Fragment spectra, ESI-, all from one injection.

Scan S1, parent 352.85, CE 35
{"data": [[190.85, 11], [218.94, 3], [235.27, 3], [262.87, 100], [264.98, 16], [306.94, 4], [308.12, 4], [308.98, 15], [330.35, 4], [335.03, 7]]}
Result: Reads as inorganic or metal-containing ion. This scan alone may not settle the call. (p = 0.78). Eluted at 7.0 min.

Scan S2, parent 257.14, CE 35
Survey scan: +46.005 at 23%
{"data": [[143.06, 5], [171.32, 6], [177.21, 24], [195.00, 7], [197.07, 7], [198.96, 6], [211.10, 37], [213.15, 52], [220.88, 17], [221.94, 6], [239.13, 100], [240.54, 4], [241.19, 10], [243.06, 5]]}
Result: Ion formula probably C13H21O5-. The call may need more than this one scan. (p = 0.78). Eluted at 55.1 min.

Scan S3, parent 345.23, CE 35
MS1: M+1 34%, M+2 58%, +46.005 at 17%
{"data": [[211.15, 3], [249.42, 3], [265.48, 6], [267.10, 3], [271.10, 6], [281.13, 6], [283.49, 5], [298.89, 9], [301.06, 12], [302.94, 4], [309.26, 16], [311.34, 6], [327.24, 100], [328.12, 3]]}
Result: Ion formula probably C18H33O6-. The call may need more than this one scan. Eluted at 68.0 min.

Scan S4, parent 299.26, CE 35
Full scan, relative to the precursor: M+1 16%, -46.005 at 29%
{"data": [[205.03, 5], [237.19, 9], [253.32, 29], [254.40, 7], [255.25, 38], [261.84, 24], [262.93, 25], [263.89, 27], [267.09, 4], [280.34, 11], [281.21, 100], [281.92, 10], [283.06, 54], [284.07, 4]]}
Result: Ion formula probably C18H35O3-. The call may need more than this one scan. Eluted at 83.9 min.

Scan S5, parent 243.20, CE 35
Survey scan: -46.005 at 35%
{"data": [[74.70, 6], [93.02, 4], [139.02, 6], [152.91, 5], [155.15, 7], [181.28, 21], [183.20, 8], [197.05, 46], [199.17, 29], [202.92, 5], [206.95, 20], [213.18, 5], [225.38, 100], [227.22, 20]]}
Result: Ion formula probably C14H27O3-. The call may need more than this one scan. Eluted at 85.2 min.

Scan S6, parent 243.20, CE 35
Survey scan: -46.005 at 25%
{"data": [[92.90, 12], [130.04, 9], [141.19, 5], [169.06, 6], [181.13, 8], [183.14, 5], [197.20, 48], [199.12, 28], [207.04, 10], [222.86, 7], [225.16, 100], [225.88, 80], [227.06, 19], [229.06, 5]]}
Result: Ion formula probably C14H27O3-. The call may need more than this one scan. Eluted at 86.5 min.

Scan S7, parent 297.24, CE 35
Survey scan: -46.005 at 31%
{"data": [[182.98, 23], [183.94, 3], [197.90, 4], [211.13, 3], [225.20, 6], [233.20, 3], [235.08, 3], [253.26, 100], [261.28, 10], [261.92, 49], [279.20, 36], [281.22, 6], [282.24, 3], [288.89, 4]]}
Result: Ion formula probably C18H33O3-. The call may need more than this one scan. Eluted at 87.1 min.

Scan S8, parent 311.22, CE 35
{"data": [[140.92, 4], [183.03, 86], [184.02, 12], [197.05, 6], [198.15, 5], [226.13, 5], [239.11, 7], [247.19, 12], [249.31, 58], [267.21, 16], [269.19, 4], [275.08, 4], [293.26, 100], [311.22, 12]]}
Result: Ion formula probably C18H31O4-. The call may need more than this one scan. The spectrum may be mixed. Eluted at 88.9 min.

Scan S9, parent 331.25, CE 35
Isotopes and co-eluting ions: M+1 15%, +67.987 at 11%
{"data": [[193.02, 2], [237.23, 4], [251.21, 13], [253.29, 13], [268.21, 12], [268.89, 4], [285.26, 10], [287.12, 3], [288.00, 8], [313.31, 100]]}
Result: Ion formula probably C18H35O5-. The call may need more than this one scan. Eluted at 89.6 min.

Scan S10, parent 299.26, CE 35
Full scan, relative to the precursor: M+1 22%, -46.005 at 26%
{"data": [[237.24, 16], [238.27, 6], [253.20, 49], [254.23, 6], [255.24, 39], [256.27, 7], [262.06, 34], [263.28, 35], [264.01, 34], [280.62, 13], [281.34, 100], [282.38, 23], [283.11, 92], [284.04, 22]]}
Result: Ion formula probably C18H35O3-. The call may need more than this one scan. Eluted at 91.1 min.

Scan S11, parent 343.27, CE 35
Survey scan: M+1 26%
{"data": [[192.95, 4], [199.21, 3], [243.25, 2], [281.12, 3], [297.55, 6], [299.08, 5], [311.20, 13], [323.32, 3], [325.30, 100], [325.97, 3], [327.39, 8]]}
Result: Ion formula probably C19H36NO4-. What was isolated is the M+1 isotope of that ion. Eluted at 92.1 min.

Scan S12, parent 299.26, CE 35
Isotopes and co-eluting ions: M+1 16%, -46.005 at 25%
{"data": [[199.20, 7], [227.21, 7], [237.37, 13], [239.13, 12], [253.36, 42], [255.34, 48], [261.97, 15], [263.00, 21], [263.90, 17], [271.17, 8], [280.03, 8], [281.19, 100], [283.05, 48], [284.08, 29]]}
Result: Ion formula probably C18H35O3-. The call may need more than this one scan. Eluted at 92.6 min.

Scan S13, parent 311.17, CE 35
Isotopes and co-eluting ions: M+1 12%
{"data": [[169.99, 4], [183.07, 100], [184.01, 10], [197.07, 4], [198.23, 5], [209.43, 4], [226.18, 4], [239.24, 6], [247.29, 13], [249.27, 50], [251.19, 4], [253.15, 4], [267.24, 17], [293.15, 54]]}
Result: Ion formula probably C17H27O3S-. The call may need more than this one scan. Eluted at 92.7 min.

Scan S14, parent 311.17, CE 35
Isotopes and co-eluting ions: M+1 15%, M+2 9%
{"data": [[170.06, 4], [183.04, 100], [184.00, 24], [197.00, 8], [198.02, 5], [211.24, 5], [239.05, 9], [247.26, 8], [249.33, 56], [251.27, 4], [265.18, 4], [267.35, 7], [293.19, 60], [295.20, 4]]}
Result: Ion formula probably C17H27O3S-. The call may need more than this one scan. Eluted at 93.2 min.

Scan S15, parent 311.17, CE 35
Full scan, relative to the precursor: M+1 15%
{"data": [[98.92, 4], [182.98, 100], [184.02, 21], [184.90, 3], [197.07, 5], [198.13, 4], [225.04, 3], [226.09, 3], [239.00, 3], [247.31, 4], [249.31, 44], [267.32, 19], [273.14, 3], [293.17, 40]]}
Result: Ion formula probably C17H27O3S-. The call may need more than this one scan. Eluted at 94.1 min.

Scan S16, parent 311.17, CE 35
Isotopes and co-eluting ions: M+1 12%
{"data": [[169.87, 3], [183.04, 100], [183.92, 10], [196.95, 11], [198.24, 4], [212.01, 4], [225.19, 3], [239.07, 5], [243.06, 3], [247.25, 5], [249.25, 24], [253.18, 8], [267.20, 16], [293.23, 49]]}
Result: Ion formula probably C17H27O3S-. The call may need more than this one scan. Eluted at 94.6 min.

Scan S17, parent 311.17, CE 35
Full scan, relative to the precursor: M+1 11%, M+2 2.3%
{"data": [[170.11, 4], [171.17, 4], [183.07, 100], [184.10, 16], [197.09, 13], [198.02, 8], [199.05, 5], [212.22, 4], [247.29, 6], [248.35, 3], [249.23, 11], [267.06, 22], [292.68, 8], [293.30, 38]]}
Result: Ion formula probably C17H27O3S-. The call may need more than this one scan. Eluted at 96.2 min.

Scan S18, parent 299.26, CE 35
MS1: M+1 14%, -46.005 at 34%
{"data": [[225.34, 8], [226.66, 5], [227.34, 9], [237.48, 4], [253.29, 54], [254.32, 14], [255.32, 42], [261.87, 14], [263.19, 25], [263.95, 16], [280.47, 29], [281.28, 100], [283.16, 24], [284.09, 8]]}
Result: Ion formula probably C18H35O3-. The call may need more than this one scan. Eluted at 97.1 min.

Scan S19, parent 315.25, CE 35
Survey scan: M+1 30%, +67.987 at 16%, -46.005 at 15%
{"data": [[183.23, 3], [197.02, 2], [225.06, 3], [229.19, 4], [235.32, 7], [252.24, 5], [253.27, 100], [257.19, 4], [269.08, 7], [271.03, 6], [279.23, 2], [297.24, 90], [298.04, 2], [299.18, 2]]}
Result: Ion formula probably C18H35O4-. The call may need more than this one scan. Eluted at 97.9 min.

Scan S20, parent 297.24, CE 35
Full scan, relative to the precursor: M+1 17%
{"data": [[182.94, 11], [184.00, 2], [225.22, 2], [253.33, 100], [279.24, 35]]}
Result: Ion formula probably C18H33O3-. The call may need more than this one scan. Eluted at 100.7 min.

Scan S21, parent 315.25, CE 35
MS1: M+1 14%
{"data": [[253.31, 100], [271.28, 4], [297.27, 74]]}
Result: Ion formula probably C18H35O4-. This scan alone may not settle the call. Eluted at 102.0 min.

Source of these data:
Instrument: LTQ-FT (Thermo Fisher Scientific)
This injection: blank or medium control
Title: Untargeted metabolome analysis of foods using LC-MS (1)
